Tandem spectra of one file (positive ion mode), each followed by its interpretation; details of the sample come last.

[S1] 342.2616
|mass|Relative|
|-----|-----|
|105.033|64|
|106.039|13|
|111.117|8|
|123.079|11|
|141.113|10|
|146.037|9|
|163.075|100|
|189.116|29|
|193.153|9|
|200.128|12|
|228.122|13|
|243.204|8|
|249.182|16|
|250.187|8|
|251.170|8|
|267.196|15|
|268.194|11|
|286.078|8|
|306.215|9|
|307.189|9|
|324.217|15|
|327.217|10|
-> Tentative composition C19H36NO4+. A better scan would help confirm this. RT 4.4 min.
Assigned peaks: 105.033 = C7H5O+; 111.117 = C8H15+; 123.079 = C8H11O+; 163.075 = C10H11O2+; 200.128 = C10H18NO3+; 228.122 = C11H18NO4+; 249.182 = C16H25O2+ (C3H11NO2 lost); 267.196 = C16H27O3+ (C3H9NO lost)

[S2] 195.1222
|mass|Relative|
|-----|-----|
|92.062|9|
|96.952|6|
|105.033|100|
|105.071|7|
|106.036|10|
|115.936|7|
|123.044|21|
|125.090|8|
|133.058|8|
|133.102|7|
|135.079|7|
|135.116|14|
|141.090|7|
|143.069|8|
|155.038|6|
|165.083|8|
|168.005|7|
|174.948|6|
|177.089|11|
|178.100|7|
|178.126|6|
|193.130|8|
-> Tentative composition C8H19O5+. May be an in-source fragment. RT 3.9 min.

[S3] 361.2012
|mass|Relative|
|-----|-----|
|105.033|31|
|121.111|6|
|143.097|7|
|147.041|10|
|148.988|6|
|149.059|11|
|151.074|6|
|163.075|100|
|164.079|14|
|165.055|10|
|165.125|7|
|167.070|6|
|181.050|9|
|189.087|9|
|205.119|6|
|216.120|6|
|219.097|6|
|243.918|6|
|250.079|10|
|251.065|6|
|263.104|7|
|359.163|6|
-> Tentative composition C21H29O5+. RT 2.9 min.
Assigned peaks: 105.033 = C7H5O+; 149.059 = C9H9O2+; 151.074 = C9H11O2+; 163.075 = C10H11O2+; 165.055 = C9H9O3+; 165.125 = C11H17O+; 167.070 = C9H11O3+; 181.050 = C9H9O4+; 205.119 = C13H17O2+; 263.104 = C18H15O2+ (C3H14O3 lost)

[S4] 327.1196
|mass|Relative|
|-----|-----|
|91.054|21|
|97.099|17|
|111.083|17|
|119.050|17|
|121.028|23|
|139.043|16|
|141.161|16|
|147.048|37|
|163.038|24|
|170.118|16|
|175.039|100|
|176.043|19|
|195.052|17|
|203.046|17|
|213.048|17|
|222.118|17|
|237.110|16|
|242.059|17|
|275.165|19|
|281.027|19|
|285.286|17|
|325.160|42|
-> Tentative composition C19H19O5+. A better scan would help confirm this. RT 2.6 min.

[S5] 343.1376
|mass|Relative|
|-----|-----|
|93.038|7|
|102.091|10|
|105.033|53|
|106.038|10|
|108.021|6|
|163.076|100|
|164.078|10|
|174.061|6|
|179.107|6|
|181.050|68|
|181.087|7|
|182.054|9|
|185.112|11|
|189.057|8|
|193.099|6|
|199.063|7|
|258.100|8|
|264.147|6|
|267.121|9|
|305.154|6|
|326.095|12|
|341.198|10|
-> Tentative composition C17H19N4O4+. A better scan would help confirm this. RT 2.9 min.
Assigned peaks: 102.091 = C5H12NO+; 105.033 = C7H5O+; 163.076 = C10H11O2+; 179.107 = C11H15O2+; 193.099 = C15H13+; 267.121 = C15H15N4O+ (C2H4O3 lost)

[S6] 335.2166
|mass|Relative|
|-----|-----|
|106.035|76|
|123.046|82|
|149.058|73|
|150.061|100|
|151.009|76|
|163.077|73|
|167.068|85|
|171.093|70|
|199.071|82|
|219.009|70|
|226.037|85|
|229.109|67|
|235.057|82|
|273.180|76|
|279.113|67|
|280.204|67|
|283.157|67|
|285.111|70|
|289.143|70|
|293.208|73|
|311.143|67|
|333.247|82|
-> Tentative composition C18H32NaO4+. Another ion of the same compound would help confirm this. RT 3.2 min.

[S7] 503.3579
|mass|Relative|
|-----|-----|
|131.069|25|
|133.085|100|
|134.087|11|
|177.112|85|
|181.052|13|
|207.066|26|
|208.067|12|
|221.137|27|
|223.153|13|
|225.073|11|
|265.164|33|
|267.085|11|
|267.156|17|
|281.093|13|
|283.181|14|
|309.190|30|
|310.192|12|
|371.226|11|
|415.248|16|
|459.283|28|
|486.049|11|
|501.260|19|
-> Tentative composition C27H51O8+. RT 2.7 min.
Assigned peaks: 131.069 = C6H11O3+; 207.066 = C11H11O4+; 223.153 = C10H23O5+; 225.073 = C11H13O5+; 265.164 = C12H25O6+; 267.156 = C15H23O4+; 309.190 = C14H29O7+

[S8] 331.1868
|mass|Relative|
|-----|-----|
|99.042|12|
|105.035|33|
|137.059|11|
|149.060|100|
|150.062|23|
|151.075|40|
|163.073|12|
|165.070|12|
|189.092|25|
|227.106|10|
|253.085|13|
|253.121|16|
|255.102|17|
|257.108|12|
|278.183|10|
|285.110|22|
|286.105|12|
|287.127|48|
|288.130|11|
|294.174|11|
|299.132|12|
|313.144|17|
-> Tentative composition C20H27O4+. A better scan would help confirm this. RT 3.3 min.
Assigned peaks: 99.042 = C5H7O2+; 105.035 = C7H5O+; 137.059 = C8H9O2+; 149.060 = C9H9O2+; 151.075 = C9H11O2+; 163.073 = C10H11O2+; 165.070 = C13H9+; 189.092 = C12H13O2+; 227.106 = C15H15O2+; 253.121 = C17H17O2+ (C3H10O2 lost); 287.127 = C17H19O4+ (C3H8 lost)

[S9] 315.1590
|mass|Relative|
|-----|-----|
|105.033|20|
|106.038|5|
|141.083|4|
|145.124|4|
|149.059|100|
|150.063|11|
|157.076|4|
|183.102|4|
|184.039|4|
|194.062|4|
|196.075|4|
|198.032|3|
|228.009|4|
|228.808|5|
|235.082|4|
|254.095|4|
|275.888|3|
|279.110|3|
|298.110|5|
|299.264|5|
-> Tentative composition C19H23O4+. A better scan would help confirm this. RT 1.4 min.
Chance of each structure for C19H22O4 [M+H]+: 2-(4-butoxyphenoxy)ethyl benzoate, CCCCOc1ccc(OCCOC(=O)c2ccccc2)cc1 (9%); 2-[1-(4-ethylphenoxy)ethoxy]ethyl benzoate, CCc1ccc(OC(C)OCCOC(=O)c2ccccc2)cc1 (3%); 2-[2-(1-phenylethoxy)ethoxy]ethyl benzoate, CC(OCCOCCOC(=O)c1ccccc1)c1ccccc1 (3%); not listed (85%)
Assigned peaks: 105.033 = C7H5O+; 149.059 = C9H9O2+

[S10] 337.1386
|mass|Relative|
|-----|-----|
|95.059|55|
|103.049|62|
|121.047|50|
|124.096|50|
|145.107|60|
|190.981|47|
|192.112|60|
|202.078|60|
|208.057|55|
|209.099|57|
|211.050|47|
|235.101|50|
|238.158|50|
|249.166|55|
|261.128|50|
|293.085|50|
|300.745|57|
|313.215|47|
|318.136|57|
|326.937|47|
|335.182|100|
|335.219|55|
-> Tentative composition C19H22NaO4+. Another ion of the same compound would help confirm this. RT 0.8 min.

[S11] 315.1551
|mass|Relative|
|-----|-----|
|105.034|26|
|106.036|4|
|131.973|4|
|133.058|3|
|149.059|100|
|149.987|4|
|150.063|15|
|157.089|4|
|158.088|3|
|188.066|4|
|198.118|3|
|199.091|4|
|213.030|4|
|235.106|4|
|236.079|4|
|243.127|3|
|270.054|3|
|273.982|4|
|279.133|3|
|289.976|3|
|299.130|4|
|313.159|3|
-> Tentative composition C17H24NaO4+. RT 0.8 min.
Chance of each structure for C17H24O4 [M+Na]+: 2-octanoyloxyethyl benzoate, CCCCCCCC(=O)OCCOC(=O)c1ccccc1 (19%); 2-(2-ethylhexanoyloxy)ethyl benzoate, CCCCC(CC)C(=O)OCCOC(=O)c1ccccc1 (5%); not listed (76%)
Assigned peaks: 105.034 = C7H5O+; 149.059 = C9H9O2+

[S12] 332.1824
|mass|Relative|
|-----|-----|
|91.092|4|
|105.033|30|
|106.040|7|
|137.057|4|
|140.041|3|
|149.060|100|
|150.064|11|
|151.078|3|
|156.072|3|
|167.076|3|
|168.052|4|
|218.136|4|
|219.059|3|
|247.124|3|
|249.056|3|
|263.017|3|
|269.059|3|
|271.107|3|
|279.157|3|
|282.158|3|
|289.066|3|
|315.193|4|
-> Tentative composition C19H26NO4+. A better scan would help confirm this. RT 0.9 min.
Assigned peaks: 105.033 = C7H5O+; 137.057 = C8H9O2+; 149.060 = C9H9O2+

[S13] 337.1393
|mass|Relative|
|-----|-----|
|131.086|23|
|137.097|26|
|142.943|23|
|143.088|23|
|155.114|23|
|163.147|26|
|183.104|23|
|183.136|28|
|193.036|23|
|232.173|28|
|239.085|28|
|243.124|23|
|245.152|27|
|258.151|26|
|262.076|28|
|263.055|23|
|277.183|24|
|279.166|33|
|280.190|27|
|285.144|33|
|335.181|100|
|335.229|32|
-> Tentative composition C19H22NaO4+. Another ion of the same compound would help confirm this. RT 3.5 min.

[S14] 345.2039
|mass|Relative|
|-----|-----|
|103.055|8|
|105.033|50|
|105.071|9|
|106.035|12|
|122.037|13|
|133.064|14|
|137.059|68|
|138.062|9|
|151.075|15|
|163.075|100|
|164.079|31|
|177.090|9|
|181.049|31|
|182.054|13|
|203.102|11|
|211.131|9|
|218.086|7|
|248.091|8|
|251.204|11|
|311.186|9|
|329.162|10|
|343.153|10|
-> Tentative composition C21H29O4+. A better scan would help confirm this. RT 3.2 min.
Assigned peaks: 103.055 = C8H7+; 105.033 = C7H5O+; 105.071 = C8H9+; 133.064 = C9H9O+; 137.059 = C8H9O2+; 151.075 = C9H11O2+; 163.075 = C10H11O2+; 177.090 = C11H13O2+; 181.049 = C9H9O4+; 211.131 = C12H19O3+

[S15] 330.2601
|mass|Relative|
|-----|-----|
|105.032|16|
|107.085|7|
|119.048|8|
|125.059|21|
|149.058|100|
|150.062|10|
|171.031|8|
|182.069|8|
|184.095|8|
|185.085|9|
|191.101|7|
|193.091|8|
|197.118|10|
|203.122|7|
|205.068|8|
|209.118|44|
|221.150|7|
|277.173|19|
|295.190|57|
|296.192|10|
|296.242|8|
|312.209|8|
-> Tentative composition C18H36NO4+. A better scan would help confirm this. Some main peaks are unassigned, so the spectrum may be mixed. RT 3.8 min.

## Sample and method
Organism or sample type: Homo sapiens
Instrument: maXis
Study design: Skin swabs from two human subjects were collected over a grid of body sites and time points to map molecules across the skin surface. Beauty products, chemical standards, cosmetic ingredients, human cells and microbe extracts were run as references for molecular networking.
Material: skin swab
Title: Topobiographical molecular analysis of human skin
